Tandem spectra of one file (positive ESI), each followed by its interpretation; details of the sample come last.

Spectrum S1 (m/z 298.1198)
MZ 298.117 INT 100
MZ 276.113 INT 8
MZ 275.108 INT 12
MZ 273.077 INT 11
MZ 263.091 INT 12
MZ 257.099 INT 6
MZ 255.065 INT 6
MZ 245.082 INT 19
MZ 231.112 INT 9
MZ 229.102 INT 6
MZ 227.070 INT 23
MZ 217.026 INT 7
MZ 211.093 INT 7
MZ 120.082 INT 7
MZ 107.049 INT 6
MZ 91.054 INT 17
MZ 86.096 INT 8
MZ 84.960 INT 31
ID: The ion is C14H17N3NaO3+. Another ion of the same compound would help confirm this. RT = 688 s

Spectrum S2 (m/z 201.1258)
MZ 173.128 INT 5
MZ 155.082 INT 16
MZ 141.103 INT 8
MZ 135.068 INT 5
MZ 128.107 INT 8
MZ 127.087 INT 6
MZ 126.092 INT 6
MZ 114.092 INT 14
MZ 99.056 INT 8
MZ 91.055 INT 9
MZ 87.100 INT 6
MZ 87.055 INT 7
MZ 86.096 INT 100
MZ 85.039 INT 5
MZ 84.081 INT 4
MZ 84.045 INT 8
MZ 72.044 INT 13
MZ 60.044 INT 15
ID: Likely formula C9H16N2O3 ([M+H]+, ion C9H17N2O3+). RT = 692 s.
Chance of each structure: CC(C)CC1N=C(O)C(CO)N=C1O as [M+H]+: 0.30; Cyclo-(Ile-Ser), CCC(C)C1NC(=O)C(CO)NC1=O as [M+H]+: 0.14; Serylleucine, CC(C)CC(NC(=O)C(N)CO)C(=O)O as [M+H-H2O]+: 0.05; something else: 0.51
Fragment ions: 173.128: C8H17N2O2+ loss of CO; 155.082: C7H11N2O2+ loss of C2H6O; 141.103: C7H13N2O+ loss of C2H4O2; 128.107: C7H14NO+ loss of C2H3NO2; 127.087: C6H11N2O+ loss of C3H6O2; 126.092: C7H12NO+ loss of C2H5NO2; 114.092: C6H12NO+ loss of C3H5NO2; 99.056: C4H7N2O+; 91.055: C7H7+; 87.055: C3H7N2O+; 86.096: C5H12N+; 85.039: C3H5N2O+; 84.045: C4H6NO+; 72.044: C3H6NO+; 60.044: C2H6NO+

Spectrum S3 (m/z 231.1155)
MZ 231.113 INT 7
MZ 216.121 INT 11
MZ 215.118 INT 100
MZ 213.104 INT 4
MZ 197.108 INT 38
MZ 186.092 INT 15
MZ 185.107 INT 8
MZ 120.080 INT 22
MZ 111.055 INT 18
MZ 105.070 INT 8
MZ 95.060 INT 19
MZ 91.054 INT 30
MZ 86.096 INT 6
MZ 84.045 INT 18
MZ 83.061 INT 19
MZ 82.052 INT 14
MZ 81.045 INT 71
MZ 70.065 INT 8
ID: The ion is C13H15N2O2+. RT = 693 s.
Fragment ions: 231.113: precursor; 213.104: C13H13N2O+ loss of H2O; 186.092: C12H12NO+ loss of CH3NO; 185.107: C12H13N2+ loss of CH2O2; 120.080: C8H10N+; 111.055: C5H7N2O+; 105.070: C8H9+; 95.060: C5H7N2+; 91.054: C7H7+; 84.045: C4H6NO+; 83.061: C4H7N2+; 81.045: C4H5N2+; 70.065: C4H8N+

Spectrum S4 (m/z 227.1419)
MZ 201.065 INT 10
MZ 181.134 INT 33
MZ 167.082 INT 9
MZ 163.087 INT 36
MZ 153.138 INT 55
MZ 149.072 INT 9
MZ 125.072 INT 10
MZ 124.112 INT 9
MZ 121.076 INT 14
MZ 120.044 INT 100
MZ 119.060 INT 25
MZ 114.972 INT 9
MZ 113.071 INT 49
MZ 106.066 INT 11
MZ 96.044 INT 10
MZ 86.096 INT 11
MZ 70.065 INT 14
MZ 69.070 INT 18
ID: Likely formula C11H18N2O3 ([M+H]+, ion C11H19N2O3+). RT = 694 s.
Fragment ions: 181.134: C10H17N2O+ loss of CH2O2; 167.082: C8H11N2O2+ loss of C3H8O; 163.087: C9H11N2O+ loss of C2H8O2; 153.138: C9H17N2+ loss of C2H2O3; 149.072: C8H9N2O+ loss of C3H10O2; 125.072: C6H9N2O+; 124.112: C8H14N+; 121.076: C7H9N2+; 120.044: C7H6NO+; 119.060: C7H7N2+; 113.071: C5H9N2O+; 106.066: C7H8N+; 96.044: C5H6NO+; 86.096: C5H12N+; 70.065: C4H8N+; 69.070: C5H9+

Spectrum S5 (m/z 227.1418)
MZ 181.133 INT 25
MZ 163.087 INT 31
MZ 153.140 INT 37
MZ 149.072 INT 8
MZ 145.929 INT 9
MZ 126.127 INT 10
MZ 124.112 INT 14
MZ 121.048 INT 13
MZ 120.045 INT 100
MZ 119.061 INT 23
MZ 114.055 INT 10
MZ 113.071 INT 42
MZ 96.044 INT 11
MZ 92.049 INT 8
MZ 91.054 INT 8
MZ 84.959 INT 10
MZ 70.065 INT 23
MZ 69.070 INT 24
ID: Likely formula C11H18N2O3 ([M+H]+, ion C11H19N2O3+). RT = 696 s.
Fragment ions: 181.133: C10H17N2O+ loss of CH2O2; 163.087: C9H11N2O+ loss of C2H8O2; 153.140: C9H17N2+ loss of C2H2O3; 149.072: C8H9N2O+ loss of C3H10O2; 126.127: C8H16N+; 124.112: C8H14N+; 120.045: C7H6NO+; 119.061: C7H7N2+; 114.055: C5H8NO2+; 113.071: C5H9N2O+; 96.044: C5H6NO+; 92.049: C6H6N+; 91.054: C7H7+; 70.065: C4H8N+; 69.070: C5H9+

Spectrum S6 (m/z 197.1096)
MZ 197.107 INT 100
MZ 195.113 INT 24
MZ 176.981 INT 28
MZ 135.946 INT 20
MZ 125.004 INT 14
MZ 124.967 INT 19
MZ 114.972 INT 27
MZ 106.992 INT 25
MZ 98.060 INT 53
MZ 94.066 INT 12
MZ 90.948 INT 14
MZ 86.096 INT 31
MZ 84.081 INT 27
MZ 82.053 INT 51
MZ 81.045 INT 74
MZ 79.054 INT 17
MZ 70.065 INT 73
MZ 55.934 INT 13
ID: Best ion formula, uncertain: C13H13N2+. May be an in-source fragment. RT = 704 s

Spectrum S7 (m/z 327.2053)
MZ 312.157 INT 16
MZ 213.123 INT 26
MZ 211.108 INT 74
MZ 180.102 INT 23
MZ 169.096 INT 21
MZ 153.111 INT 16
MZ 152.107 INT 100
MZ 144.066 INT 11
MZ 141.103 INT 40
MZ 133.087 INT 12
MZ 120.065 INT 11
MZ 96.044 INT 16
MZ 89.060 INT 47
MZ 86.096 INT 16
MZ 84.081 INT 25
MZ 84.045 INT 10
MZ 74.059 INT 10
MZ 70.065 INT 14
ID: Low-mass fragments fit 144.066 C6H10NO3+, 141.103 C7H13N2O+, 133.087 C6H13O3+, 120.065 C4H10NO3+, 89.060 C4H9O2+, 86.096 C5H12N+, 84.081 C5H10N+, 84.045 C4H6NO+, 74.059 C3H8NO+, 70.065 C4H8N+. Ranked ion formulas (unconfirmed): C15H27N4O4+ (87% of fragment height). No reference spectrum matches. RT = 710 s

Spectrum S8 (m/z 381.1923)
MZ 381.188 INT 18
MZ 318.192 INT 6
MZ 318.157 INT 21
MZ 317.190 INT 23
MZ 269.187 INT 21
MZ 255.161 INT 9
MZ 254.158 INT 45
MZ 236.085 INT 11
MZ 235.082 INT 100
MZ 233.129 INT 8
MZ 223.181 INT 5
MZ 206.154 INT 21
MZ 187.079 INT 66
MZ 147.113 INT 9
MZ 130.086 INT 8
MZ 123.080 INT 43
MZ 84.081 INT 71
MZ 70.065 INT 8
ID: Low-mass fragments fit 84.081 C5H10N+, 70.065 C4H8N+. No formula scored well. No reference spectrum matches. RT = 711 s

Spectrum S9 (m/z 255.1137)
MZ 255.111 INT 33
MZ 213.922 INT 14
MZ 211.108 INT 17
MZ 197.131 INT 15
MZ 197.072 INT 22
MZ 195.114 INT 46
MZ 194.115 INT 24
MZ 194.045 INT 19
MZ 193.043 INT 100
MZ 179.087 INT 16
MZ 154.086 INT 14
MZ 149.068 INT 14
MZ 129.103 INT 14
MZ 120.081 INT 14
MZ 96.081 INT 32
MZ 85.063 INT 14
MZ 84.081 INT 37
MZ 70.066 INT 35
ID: Low-mass fragments fit 129.103 C6H13N2O+, 120.081 C8H10N+, 96.081 C6H10N+, 84.081 C5H10N+, 70.066 C4H8N+. No formula scored well. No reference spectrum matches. RT = 711 s

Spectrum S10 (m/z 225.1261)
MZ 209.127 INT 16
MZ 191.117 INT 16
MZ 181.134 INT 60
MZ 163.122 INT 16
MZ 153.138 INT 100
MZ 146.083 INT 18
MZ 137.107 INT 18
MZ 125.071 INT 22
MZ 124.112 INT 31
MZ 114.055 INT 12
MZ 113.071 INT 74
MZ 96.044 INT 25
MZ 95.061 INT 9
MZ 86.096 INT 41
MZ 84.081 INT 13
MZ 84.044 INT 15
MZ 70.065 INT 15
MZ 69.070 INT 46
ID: Best ion formula, uncertain: C11H17N2O3+. Another ion of the same compound would help confirm this. RT = 721 s.
Fragment ions: 181.134: C10H17N2O+ loss of CO2; 163.122: C10H15N2+ loss of CH2O3; 153.138: C9H17N2+ loss of C2O3; 146.083: C9H10N2+•; 137.107: C8H13N2+ loss of C3H4O3; 125.071: C6H9N2O+; 124.112: C8H14N+; 114.055: C5H8NO2+; 113.071: C5H9N2O+; 96.044: C5H6NO+; 95.061: C5H7N2+; 86.096: C5H12N+; 84.081: C5H10N+; 84.044: C4H6NO+; 70.065: C4H8N+; 69.070: C5H9+

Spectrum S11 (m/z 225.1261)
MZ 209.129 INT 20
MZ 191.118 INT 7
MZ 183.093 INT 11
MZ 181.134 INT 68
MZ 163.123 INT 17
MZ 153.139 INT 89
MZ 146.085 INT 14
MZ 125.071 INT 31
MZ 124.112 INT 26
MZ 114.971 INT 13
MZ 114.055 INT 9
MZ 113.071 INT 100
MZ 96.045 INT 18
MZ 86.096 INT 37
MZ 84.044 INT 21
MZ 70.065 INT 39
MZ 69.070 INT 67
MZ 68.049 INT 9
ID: Best ion formula, uncertain: C11H17N2O3+. Another ion of the same compound would help confirm this. RT = 724 s.
Fragment ions: 181.134: C10H17N2O+ loss of CO2; 163.123: C10H15N2+ loss of CH2O3; 153.139: C9H17N2+ loss of C2O3; 146.085: C9H10N2+•; 125.071: C6H9N2O+; 124.112: C8H14N+; 114.055: C5H8NO2+; 113.071: C5H9N2O+; 96.045: C5H6NO+; 86.096: C5H12N+; 84.044: C4H6NO+; 70.065: C4H8N+; 69.070: C5H9+; 68.049: C4H6N+

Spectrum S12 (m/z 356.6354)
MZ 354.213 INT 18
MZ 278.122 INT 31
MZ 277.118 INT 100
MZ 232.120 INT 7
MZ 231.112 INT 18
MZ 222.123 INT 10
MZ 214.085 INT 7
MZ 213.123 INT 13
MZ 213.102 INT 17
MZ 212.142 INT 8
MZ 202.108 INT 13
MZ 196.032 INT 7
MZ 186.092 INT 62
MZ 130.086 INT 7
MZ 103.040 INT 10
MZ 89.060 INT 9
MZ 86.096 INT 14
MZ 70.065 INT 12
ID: Low-mass fragments fit 89.060 C4H9O2+, 86.096 C5H12N+, 70.065 C4H8N+. No formula scored well. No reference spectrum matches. RT = 734 s

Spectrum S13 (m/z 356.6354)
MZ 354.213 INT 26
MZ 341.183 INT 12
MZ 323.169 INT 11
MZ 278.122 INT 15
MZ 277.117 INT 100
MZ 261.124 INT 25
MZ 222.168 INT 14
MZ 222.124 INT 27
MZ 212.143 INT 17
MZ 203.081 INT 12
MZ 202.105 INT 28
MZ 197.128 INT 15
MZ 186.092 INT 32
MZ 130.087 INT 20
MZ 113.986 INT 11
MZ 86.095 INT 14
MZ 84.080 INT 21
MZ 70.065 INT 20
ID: Low-mass fragments fit 130.087 C6H12NO2+, 84.080 C5H10N+, 70.065 C4H8N+. No formula scored well. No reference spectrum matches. RT = 736 s

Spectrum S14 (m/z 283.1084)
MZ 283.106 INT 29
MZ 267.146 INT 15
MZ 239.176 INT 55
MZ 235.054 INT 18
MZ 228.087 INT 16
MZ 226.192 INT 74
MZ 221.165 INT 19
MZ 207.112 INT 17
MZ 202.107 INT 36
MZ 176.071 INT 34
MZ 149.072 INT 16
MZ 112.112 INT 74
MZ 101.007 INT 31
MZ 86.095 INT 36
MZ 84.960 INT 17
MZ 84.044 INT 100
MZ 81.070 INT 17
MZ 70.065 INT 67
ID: Likely cyclo(tyrosyl-prolyl), O=C1NC(Cc2ccc(O)cc2)C(=O)N2CCCC12 or a close isomer (C14H16N2O3, [M+Na]+). Class: Carboxylic acids and derivatives. Another ion of the same compound would help confirm this. RT = 740 s.
Fragment ions: 283.106: precursor; 228.087: C11H13N2NaO2+•; 207.112: C11H15N2O2+ loss of C3HNaO; 176.071: C10H10NO2+; 149.072: C8H9N2O+; 86.095: C5H12N+; 84.044: C4H6NO+; 81.070: C6H9+; 70.065: C4H8N+

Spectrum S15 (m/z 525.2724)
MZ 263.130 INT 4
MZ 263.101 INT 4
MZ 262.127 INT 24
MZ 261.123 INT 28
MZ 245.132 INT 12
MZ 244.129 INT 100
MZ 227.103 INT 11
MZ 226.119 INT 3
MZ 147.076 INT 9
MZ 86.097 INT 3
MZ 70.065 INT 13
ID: Best ion formula, uncertain: C23H37N6O8+. RT = 740 s.
Fragment ions: 261.123: C14H17N2O3+; 244.129: C10H18N3O4+; 147.076: C5H11N2O3+; 70.065: C4H8N+

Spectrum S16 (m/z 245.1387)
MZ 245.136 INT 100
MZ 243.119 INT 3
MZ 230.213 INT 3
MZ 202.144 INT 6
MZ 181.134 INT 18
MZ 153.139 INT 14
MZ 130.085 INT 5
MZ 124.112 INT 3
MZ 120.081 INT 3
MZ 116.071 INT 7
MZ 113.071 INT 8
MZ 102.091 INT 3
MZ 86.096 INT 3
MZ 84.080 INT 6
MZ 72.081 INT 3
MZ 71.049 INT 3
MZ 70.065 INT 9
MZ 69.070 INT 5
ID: Low-mass fragments fit 153.139 C9H17N2+, 124.112 C8H14N+, 120.081 C8H10N+, 113.071 C5H9N2O+, 86.096 C5H12N+, 84.080 C5H10N+, 72.081 C4H10N+, 70.065 C4H8N+, 69.070 C5H9+. No formula scored well. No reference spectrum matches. RT = 744 s

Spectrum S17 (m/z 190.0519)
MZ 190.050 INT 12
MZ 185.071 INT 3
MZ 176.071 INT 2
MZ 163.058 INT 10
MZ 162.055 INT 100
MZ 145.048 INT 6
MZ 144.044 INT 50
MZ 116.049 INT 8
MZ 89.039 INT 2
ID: [M+H]+ of C10H7NO3, probably Kynurenic acid, O=C(O)c1cc(=O)c2ccccc2[nH]1. Class: Quinolines and derivatives. RT = 751 s.
Chance of each structure for C10H7NO3 [M+H]+: Kynurenic acid, O=C(O)c1cc(=O)c2ccccc2[nH]1: 0.79; 8-hydroxy-2-quinolinecarboxylic acid, O=C(O)c1ccc2cccc(O)c2n1: 0.05; something else: 0.16
Fragment ions: 190.050: precursor; 162.055: C9H8NO2+ loss of CO; 144.044: C9H6NO+ loss of CH2O2; 116.049: C8H6N+ loss of C2H2O3

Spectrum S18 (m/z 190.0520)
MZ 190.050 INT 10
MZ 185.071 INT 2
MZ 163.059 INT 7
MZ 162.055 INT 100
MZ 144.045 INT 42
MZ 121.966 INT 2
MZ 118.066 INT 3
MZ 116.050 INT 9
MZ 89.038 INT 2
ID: [M+H]+ of C10H7NO3, probably Kynurenic acid, O=C(O)c1cc(=O)c2ccccc2[nH]1. Class: Quinolines and derivatives. RT = 753 s.
Chance of each structure for C10H7NO3 [M+H]+: Kynurenic acid, O=C(O)c1cc(=O)c2ccccc2[nH]1: 0.78; 8-hydroxy-2-quinolinecarboxylic acid, O=C(O)c1ccc2cccc(O)c2n1: 0.05; something else: 0.17
Fragment ions: 190.050: precursor; 162.055: C9H8NO2+ loss of CO; 144.045: C9H6NO+ loss of CH2O2; 116.050: C8H6N+ loss of C2H2O3

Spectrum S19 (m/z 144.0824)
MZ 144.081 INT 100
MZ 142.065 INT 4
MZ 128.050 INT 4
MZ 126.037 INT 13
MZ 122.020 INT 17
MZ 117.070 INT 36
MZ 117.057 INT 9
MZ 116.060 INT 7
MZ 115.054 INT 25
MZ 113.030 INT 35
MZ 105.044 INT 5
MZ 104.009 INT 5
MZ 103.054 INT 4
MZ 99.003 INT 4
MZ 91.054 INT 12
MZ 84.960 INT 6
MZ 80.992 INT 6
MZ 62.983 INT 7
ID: The ion is C10H10N+. RT = 754 s

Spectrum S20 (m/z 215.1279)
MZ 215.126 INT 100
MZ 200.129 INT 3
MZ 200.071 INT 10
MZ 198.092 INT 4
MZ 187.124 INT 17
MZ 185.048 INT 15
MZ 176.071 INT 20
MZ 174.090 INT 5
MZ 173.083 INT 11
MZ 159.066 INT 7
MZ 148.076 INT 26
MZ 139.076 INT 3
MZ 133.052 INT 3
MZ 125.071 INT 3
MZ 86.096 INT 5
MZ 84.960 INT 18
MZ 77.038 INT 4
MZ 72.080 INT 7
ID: Low-mass fragments fit 86.096 C5H12N+, 72.080 C4H10N+. No formula scored well. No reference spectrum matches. RT = 754 s

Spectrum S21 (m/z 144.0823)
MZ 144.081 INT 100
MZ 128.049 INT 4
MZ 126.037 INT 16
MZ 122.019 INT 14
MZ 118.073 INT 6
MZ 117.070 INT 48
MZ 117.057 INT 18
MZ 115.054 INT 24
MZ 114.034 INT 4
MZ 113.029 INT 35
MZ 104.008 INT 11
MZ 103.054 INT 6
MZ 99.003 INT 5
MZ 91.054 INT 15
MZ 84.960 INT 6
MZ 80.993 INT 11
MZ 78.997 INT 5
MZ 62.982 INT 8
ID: The ion is C10H10N+. RT = 756 s

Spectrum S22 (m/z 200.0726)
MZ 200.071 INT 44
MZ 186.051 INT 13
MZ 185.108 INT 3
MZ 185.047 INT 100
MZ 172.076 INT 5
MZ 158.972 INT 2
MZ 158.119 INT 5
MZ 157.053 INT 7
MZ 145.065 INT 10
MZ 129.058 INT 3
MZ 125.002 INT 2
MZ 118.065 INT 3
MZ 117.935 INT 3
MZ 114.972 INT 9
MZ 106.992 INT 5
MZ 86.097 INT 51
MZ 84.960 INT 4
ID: Likely formula C12H9NO2 ([M+H]+, ion C12H10NO2+). RT = 764 s.
Chance of each structure for C12H9NO2 [M+H]+: Dictamnine, COc1c2ccccc2nc2occc12: 0.12; something else: 0.88
Fragment ions: 200.071: precursor; 185.047: C11H7NO2+•; 172.076: C11H10NO+ loss of CO; 145.065: C10H9O+ loss of C2HNO

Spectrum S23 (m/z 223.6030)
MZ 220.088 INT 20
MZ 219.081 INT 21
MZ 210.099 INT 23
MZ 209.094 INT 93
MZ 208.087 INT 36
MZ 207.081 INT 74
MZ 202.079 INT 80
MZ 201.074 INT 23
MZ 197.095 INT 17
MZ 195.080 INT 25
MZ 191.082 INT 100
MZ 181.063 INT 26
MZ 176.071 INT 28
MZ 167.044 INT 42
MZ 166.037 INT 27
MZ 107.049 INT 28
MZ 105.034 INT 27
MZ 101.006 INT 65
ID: No formula scored well. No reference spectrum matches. RT = 767 s

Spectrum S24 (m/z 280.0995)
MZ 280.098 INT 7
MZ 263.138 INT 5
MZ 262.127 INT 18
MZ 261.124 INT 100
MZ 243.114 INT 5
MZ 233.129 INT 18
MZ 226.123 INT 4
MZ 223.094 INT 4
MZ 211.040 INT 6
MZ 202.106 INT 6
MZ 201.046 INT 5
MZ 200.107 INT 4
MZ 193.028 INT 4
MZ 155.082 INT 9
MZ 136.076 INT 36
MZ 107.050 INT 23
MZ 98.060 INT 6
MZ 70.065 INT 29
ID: Low-mass fragments fit 107.050 C7H7O+, 70.065 C4H8N+. No formula scored well. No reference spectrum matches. RT = 772 s

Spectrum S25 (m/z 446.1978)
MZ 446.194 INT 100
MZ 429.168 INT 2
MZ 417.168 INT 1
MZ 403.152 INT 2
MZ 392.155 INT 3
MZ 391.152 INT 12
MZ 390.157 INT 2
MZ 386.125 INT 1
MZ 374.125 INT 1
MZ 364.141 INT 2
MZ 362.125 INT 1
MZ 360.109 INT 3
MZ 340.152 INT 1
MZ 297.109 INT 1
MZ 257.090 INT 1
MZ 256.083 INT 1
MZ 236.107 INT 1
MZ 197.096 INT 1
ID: Losses from the precursor: NH3 to 429.168. Ranked ion formulas (unconfirmed): C22H28N3O7+ (94% of fragment height). If right, neutral C22H27N3O7, [M+H]+. If C22H28N3O7+: fragment formulas: 429.168 C22H25N2O7+, 417.168 C21H25N2O7+, 403.152 C20H23N2O7+, 391.152 C19H23N2O7+, 390.157 C20H24NO7+, 386.125 C20H20NO7+, 374.125 C19H20NO7+, 364.141 C18H22NO7+, 362.125 C18H20NO7+, 360.109 C18H18NO7+, 297.109 C13H17N2O6+, 256.083 C11H14NO6+, 236.107 C16H14NO+, 197.096 C14H13O+. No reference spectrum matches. RT = 773 s

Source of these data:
Source: Nocardia
Instrument: maXis
Preparation in this study: Cultures grown in DMBgly, KsB, MM9 or R4 media; extracts analysed by LC-MS/MS on a maXis qTOF.
Study design: Paired omics dataset of Pseudomonas, Streptomyces and Nocardia strains grown in different media, with medium controls and blanks. Metabolites were profiled by LC-MS for molecular networking.
Strain: IFM0406
Medium: MM9
Data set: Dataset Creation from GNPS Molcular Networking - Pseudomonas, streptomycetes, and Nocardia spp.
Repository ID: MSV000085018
